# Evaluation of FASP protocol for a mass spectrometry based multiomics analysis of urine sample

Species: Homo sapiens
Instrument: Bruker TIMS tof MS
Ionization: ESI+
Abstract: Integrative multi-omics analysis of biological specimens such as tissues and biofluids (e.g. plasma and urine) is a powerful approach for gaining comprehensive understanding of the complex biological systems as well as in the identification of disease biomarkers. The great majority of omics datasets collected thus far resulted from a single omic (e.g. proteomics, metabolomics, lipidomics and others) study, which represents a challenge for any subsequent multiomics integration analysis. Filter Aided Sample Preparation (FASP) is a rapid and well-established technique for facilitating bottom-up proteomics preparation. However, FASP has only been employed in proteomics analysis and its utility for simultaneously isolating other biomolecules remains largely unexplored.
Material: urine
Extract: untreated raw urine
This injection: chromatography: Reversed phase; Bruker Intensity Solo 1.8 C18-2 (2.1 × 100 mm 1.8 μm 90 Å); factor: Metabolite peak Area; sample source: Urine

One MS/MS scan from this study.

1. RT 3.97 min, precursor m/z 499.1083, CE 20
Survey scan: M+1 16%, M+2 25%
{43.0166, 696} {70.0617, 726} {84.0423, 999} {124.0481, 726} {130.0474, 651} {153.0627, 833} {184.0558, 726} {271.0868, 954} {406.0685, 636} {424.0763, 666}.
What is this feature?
Losses from the precursor: C2H5NO2 to 424.0763. By mass alone: 43.0166 C2H3O+. Formula: undetermined. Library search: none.
